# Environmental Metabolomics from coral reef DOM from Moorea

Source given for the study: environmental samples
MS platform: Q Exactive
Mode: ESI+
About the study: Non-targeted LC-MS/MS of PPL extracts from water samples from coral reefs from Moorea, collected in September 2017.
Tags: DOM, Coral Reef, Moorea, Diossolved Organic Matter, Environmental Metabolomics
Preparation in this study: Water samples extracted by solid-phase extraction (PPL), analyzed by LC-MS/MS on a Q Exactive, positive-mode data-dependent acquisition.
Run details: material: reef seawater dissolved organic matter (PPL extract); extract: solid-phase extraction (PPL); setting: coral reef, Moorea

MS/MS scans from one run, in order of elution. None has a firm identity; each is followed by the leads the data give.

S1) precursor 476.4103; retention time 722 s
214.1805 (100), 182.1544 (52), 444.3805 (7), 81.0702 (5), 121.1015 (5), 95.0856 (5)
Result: Low-mass fragments fit 121.1015 C9H13+, 95.0856 C7H11+, 81.0702 C6H9+.

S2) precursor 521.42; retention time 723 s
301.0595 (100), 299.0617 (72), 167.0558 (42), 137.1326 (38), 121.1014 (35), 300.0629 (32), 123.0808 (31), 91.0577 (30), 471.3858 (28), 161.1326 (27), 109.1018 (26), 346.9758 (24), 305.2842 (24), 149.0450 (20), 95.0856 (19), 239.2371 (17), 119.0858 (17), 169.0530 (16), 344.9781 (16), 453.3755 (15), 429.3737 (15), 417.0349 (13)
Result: Low-mass fragments fit 161.1326 C12H17+, 137.1326 C10H17+, 123.0808 C8H11O+, 121.1014 C9H13+, 119.0858 C9H11+, 109.1018 C8H13+, 95.0856 C7H11+.

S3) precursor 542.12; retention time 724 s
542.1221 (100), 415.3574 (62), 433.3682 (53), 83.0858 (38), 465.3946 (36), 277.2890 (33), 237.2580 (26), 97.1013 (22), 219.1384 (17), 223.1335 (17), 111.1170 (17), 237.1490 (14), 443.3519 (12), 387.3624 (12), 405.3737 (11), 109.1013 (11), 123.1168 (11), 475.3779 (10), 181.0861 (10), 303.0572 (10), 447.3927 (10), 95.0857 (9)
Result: Low-mass fragments fit 123.1168 C9H15+, 111.1170 C8H15+, 109.1013 C8H13+, 97.1013 C7H13+, 95.0857 C7H11+, 83.0858 C6H11+.

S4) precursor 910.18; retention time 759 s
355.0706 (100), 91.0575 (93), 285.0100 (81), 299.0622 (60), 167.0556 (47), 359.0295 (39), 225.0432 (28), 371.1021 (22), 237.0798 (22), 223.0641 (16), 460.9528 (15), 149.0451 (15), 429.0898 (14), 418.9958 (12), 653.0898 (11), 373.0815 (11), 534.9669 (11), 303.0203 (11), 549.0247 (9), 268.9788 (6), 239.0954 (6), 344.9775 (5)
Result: Likely siloxane background ion. Confidence 0.95.

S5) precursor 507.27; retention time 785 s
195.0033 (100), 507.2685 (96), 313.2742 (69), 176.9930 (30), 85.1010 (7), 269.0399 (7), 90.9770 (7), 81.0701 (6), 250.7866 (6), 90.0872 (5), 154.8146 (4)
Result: Low-mass fragments fit 85.1010 C6H13+, 81.0701 C6H9+. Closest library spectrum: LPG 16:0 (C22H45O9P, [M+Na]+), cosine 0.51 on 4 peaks; too weak to name it.

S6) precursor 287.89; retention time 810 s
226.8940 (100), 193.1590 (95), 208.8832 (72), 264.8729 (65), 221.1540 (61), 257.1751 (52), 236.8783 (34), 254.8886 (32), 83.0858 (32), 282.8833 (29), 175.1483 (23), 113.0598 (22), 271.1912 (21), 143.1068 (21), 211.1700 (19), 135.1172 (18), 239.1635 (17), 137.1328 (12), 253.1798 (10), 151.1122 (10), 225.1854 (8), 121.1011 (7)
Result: Likely inorganic or metal-containing ion. This scan alone may not settle the call. Confidence 0.57.

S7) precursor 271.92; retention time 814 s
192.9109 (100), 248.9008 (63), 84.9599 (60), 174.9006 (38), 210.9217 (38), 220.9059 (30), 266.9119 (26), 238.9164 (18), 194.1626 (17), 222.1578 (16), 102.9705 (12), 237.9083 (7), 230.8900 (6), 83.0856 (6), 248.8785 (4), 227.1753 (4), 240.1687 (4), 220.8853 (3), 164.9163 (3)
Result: Likely inorganic or metal-containing ion. Confidence 0.80.
